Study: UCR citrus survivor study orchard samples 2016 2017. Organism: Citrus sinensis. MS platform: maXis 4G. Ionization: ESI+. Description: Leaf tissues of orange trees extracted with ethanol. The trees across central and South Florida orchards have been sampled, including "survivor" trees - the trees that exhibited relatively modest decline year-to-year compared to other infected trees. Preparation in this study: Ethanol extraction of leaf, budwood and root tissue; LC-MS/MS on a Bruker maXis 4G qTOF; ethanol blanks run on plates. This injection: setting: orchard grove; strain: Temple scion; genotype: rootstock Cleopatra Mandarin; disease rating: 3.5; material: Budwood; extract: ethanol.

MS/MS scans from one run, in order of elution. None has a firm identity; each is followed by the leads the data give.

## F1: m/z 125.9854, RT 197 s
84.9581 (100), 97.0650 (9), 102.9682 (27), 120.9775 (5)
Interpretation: Probably not a sample metabolite as such: calcium adduct ion, CaC3H4NO2+. Confidence 0.89.

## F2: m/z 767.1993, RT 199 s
103.0388 (4), 109.0246 (6), 127.0376 (24, C6H7O3+), 145.0486 (21, C6H9O4+), 163.0575 (4), 187.0582 (7, C8H11O5+), 191.0687 (4), 205.0718 (3), 207.0663 (5, C11H11O4+), 271.0790 (8, C12H15O7+), 289.0899 (5, C12H17O8+), 307.1042 (6, C12H19O9+), 317.0648 (100, C16H13O7+), 318.0670 (22), 319.0696 (3), 349.1123 (4, C14H21O10+), 359.0738 (4), 387.1389 (6, C28H19O2+), 433.1368 (7, C18H25O12+), 451.1455 (7, C18H27O13+), 767.2039 (12, C34H39O20+ precursor)
Interpretation: Ion C34H39O20+, likely [M+H]+ of C34H38O20; structure open. Confidence 0.85.
Possible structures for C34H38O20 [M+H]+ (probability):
- COc1cc(-c2oc3cc(O)cc(O)c3c(=O)c2OC2OC(COC(=O)CC(C)(O)CC(=O)O)C(O)C(O)C2OC2OC(C)C(=O)C(O)C2O)ccc1O (in silico) 0.11
- other 0.89

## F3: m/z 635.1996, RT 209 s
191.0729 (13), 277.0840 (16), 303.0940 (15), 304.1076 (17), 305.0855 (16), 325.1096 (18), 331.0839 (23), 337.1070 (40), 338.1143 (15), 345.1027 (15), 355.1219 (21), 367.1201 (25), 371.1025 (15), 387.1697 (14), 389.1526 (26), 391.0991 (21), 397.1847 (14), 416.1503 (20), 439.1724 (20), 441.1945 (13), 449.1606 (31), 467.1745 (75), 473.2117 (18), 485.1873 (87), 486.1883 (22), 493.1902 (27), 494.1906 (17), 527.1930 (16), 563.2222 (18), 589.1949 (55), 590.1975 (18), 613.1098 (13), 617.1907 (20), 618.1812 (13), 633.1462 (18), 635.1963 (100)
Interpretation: Mass differences fit H2O to 617.1907, CH2O2 to 589.1949. Ranked ion formulas (unconfirmed): C36H31N2O9+ (92% of fragment height). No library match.

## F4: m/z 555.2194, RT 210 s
123.0451 (2, C7H7O2+), 159.0791 (2), 189.1255 (3), 210.0926 (2), 219.0731 (3), 235.1035 (2), 237.0260 (2), 265.0727 (3, C13H13O6+), 291.1526 (3), 307.1003 (3), 325.1042 (2), 332.9492 (2), 352.7203 (2), 363.0858 (2, C19H16NaO6+), 375.1884 (2), 381.1624 (4), 413.3269 (2), 441.1839 (20, C23H30NaO7+), 442.1791 (3), 449.0139 (2), 451.2124 (4), 459.1976 (8), 463.2150 (2, C28H31O6+ (loss of H5NaO4)), 469.1784 (2, C24H30NaO8+ (loss of C4H6O2)), 477.2014 (5), 478.1830 (3), 494.2335 (3), 509.1243 (3), 511.2290 (7, C27H36NaO8+ (loss of CO2)), 512.1128 (2), 512.2369 (3), 536.4916 (2), 537.2122 (13, C28H34NaO9+ (loss of H2O)), 538.2142 (4), 543.7369 (3), 555.2161 (100, C28H36NaO10+ precursor)
Interpretation: Best ion formula, uncertain: C28H36NaO10+. Confidence 0.57.

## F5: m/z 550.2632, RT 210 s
97.0331 (11), 125.0977 (11), 137.0571 (13), 149.1038 (12), 153.0511 (27), 154.0628 (15), 161.0569 (17), 165.0872 (12), 167.0712 (17, C9H11O3+), 189.0829 (14), 205.0455 (12), 208.0758 (10, C14H10NO+), 209.0829 (18), 223.1127 (15, C16H15O+), 227.1058 (12, C15H15O2+), 261.1404 (15), 282.2716 (10), 285.1189 (10, C10H21O9+), 297.1765 (11), 307.0926 (12), 311.1449 (10), 322.1221 (11), 355.1164 (11), 359.1898 (11, C14H31O10+), 366.8404 (11), 408.2173 (13, C25H30NO4+), 409.2013 (14, C25H29O5+), 410.1971 (12), 411.2150 (18, C25H31O5+), 412.2265 (15), 413.1970 (19, C24H29O6+), 470.2214 (11), 515.2283 (100, C28H35O9+ (loss of H2O + NH3)), 516.2272 (24), 526.9941 (15), 527.4959 (12)
Interpretation: Best ion formula, uncertain: C28H40NO10+. This scan alone may not settle the call. Confidence 0.75.

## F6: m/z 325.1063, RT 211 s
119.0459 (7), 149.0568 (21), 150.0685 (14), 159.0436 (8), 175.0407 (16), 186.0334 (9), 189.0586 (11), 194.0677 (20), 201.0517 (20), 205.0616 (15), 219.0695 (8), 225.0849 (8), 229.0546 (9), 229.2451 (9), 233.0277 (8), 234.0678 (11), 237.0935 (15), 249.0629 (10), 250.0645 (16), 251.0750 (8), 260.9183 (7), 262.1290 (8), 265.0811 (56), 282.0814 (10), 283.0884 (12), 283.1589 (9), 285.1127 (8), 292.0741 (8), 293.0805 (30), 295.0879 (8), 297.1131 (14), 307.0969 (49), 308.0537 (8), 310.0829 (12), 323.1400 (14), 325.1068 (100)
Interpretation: Ion formula C19H17O5+; adduct and structure open. This scan alone may not settle the call.

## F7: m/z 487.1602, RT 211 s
127.0443 (4), 138.0589 (4), 162.0518 (8), 165.0684 (4, C13H9+), 201.0529 (10, C12H9O3+), 205.0642 (5, C15H9O+), 224.0788 (4), 233.0585 (16, C16H9O2+), 236.0793 (6), 237.0885 (5), 242.0795 (27), 246.0703 (4), 247.0701 (4), 249.0584 (10, C9H13O8+), 251.0616 (6), 259.0965 (5, C15H15O4+), 265.0858 (20, C17H13O3+), 269.0718 (4), 278.0544 (9), 279.1035 (8, C18H15O3+), 282.0902 (15), 292.0726 (10), 293.0821 (14, C18H13O4+), 295.0886 (5), 297.1083 (11), 298.1054 (4), 307.0995 (13, C12H19O9+), 325.1067 (100, C19H17O5+), 326.1130 (32), 368.8770 (5), 395.0620 (4), 410.1271 (5), 469.1578 (17), 470.1501 (6), 485.2351 (11), 487.1626 (29, C25H27O10+ precursor)
Interpretation: Best ion formula, uncertain: C25H27O10+. Confidence 0.59.

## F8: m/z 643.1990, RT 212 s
134.0800 (6), 137.0613 (5), 176.0647 (6), 177.0549 (10, C10H9O3+), 178.0546 (7), 181.0486 (8, C9H9O4+), 197.9829 (6), 207.0650 (15, C11H11O4+), 209.0848 (7), 280.0811 (6), 293.0693 (10, C7H17O12+), 308.1107 (7), 314.0791 (7), 325.0934 (9, C15H17O8+), 331.9825 (8), 337.1080 (11), 346.1099 (7), 350.0192 (7), 350.0602 (8), 356.1226 (6), 365.6700 (8), 385.0085 (6), 405.1240 (6, C13H25O14+), 431.1093 (6, C23H20NaO7+), 447.0691 (6), 469.2073 (6), 491.9059 (7), 557.1638 (70), 558.1794 (6), 561.7022 (6), 570.5044 (6), 576.8187 (6), 580.2923 (6), 637.1777 (6), 640.1705 (6), 643.1998 (100, C30H36NaO14+ precursor)
Interpretation: Best ion formula, uncertain: C30H36NaO14+. Confidence 0.59.
Possible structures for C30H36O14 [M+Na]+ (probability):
- COc1cc(C2Oc3c(OC)cc(C=CC(=O)OCC4OC(OC(C)(C)C(=O)O)C(O)C(O)C4O)cc3C2CO)ccc1O 0.08
- COc1ccc(C2CC(=O)c3c(O)c(C)c(OC4OC(COC(=O)CC(C)(O)CC(=O)O)C(O)C(O)C4O)c(C)c3O2)cc1 0.05
- other 0.87

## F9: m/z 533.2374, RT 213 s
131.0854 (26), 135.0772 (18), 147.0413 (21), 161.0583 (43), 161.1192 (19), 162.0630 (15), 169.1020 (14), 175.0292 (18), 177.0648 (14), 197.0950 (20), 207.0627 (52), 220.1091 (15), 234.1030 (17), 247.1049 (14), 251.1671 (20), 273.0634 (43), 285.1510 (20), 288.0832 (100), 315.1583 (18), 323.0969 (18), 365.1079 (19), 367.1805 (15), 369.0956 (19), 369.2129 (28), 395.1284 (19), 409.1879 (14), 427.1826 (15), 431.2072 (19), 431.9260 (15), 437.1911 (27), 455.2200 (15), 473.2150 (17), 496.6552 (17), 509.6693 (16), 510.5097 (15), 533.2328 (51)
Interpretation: Best ion formula, uncertain: C28H37O10+. This scan alone may not settle the call. Much of the strong signal is not assigned to this ion.

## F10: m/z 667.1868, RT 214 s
99.0449 (5, C5H7O2+), 127.0411 (9), 146.0508 (4), 147.0382 (6), 177.0548 (9, C10H9O3+), 177.0847 (5), 188.0708 (4), 231.0585 (3), 251.0676 (5), 272.0774 (4), 300.0601 (11), 325.1096 (5, C12H21O10+), 327.0667 (4), 337.1068 (10, C20H17O5+), 338.1158 (9), 345.9712 (3), 346.0695 (10), 347.0709 (4), 348.1280 (4), 355.1130 (6, C27H15O+), 361.0912 (100, C18H17O8+), 362.0835 (18), 363.2257 (3), 369.1770 (4), 376.1255 (3), 376.6673 (4), 424.1494 (3), 429.1084 (3), 433.1947 (4), 487.1675 (7), 506.5629 (4), 534.7379 (3), 621.2376 (6), 664.3198 (7), 665.2209 (7), 667.1898 (14, C30H35O17+ precursor)
Interpretation: Best ion formula, uncertain: C30H35O17+. Likely class: Flavonoids. Confidence 0.84.
Possible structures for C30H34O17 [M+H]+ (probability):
- Sudachiin C, COc1cc(-c2cc(=O)c3c(O)c(OC)c(OC4OC(COC(=O)CC(C)(O)COC=O)C(O)C(O)C4O)c(OC)c3o2)ccc1O 0.10
- COc1cc(-c2cc(=O)c3c(O)c(OC)c(OC(=O)CC(C)(O)CC(=O)O)c(OC)c3o2)ccc1OC1OC(CO)C(O)C(O)C1O 0.06
- Sudachiin B, COc1cc(-c2cc(=O)c3c(O)c(OC)c(O)c(OC)c3o2)ccc1OC1OC(COC(=O)CC(C)(O)COC=O)C(O)C(O)C1O 0.05
- COc1cc(-c2cc(=O)c3c(O)c(OC)c(OC4OC(COC(=O)CC(C)(O)CC(=O)O)C(O)C(O)C4O)c(OC)c3o2)ccc1O 0.03
- other 0.76

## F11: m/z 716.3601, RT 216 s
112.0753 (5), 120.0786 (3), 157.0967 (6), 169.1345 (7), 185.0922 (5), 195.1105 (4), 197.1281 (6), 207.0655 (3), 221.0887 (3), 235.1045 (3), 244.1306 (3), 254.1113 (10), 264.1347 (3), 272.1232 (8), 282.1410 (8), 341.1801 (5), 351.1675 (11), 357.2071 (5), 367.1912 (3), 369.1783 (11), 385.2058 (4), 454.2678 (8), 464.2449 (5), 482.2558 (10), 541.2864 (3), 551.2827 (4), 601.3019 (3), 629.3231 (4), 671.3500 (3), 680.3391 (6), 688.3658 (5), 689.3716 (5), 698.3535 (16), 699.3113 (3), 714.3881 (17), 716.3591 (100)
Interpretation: Mass differences fit CO to 688.3658, 2 H2O to 680.3391. By mass alone: 169.1345 C9H17N2O+. No formula scored well. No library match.

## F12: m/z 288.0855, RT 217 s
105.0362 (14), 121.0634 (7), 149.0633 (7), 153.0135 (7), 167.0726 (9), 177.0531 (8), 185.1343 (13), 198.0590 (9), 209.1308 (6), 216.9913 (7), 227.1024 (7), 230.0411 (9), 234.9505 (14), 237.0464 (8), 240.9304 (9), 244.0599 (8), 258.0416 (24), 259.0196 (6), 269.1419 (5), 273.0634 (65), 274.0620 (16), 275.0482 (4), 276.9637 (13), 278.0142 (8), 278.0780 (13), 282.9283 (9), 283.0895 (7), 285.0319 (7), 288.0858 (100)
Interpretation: Ion C15H14NO5+, likely [M+H]+ of C15H13NO5; structure open.

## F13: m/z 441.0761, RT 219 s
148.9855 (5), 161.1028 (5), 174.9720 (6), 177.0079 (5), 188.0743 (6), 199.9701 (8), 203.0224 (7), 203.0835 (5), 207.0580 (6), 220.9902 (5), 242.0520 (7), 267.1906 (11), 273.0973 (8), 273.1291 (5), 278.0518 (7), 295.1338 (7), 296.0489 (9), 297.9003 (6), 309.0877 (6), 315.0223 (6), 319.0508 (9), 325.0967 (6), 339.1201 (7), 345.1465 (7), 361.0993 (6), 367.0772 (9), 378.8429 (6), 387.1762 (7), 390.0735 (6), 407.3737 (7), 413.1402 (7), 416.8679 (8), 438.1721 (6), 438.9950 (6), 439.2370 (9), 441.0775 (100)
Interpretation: Best ion formula, uncertain: C20H18NaO10+. This scan alone may not settle the call.

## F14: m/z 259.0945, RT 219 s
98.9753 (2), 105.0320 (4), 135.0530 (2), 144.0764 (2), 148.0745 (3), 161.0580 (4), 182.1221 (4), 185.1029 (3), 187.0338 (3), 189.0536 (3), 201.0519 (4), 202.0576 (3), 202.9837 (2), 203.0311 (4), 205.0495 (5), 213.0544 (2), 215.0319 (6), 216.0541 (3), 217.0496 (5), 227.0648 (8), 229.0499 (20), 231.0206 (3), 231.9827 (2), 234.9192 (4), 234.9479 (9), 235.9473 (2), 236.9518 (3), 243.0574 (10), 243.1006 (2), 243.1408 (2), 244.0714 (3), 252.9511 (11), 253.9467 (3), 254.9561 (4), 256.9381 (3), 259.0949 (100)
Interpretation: Best ion formula, uncertain: C15H15O4+.

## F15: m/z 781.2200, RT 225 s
97.0272 (6, C5H5O2+), 103.0416 (5), 120.0740 (4), 127.0385 (11, C6H7O3+), 137.0603 (3), 145.0479 (4), 153.0599 (3), 173.0674 (4), 177.0523 (3), 236.0727 (3), 261.8146 (4), 275.0609 (3), 277.0887 (3), 316.0563 (19), 317.0545 (5), 325.1175 (4), 327.1378 (5, C23H19O2+), 331.0801 (100, C17H15O7+), 332.0826 (10), 349.1304 (3), 394.1548 (4), 410.0241 (3), 428.6873 (5), 433.1339 (4, C18H25O12+), 495.1969 (4, C28H31O8+), 551.2759 (3), 554.6382 (5), 609.7472 (4), 698.7333 (4), 702.9617 (3), 766.3358 (3), 781.2177 (35, C35H41O20+ precursor)
Interpretation: Best ion formula, uncertain: C35H41O20+. Confidence 0.51.

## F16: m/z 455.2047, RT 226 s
145.1057 (5), 147.0417 (5, C7H8NaO2+), 159.0840 (6), 161.0558 (19, C8H10NaO2+), 163.0384 (5, C9H7O3+), 175.0731 (5, C9H12NaO2+), 181.0838 (6, C8H14NaO3+), 187.1115 (6, C13H15O+), 195.0728 (6), 210.1400 (5), 211.0921 (6, C9H16NaO4+), 229.0896 (5), 236.9120 (5), 238.1710 (5), 243.1013 (7, C15H15O3+), 256.0914 (6), 275.0156 (5, C11H8NaO7+), 277.1565 (5), 289.0964 (5), 293.1494 (4, C18H22NaO2+), 301.1794 (5), 314.0753 (5), 317.1931 (5), 331.0865 (5), 339.1645 (4), 367.1859 (6, C21H28NaO4+ (loss of C3H4O3)), 382.0869 (5), 391.1834 (9), 392.1963 (9), 393.2006 (5, C23H30NaO4+ (loss of CH2O3)), 409.1996 (50, C23H30NaO5+ (loss of CH2O2)), 410.1906 (10), 411.2128 (10, C23H32NaO5+ (loss of CO2)), 419.1982 (8), 437.1928 (16, C24H30NaO6+ (loss of H2O)), 455.2050 (100, C24H32NaO7+ precursor)
Interpretation: Best ion formula, uncertain: C24H32NaO7+. Confidence 0.64.
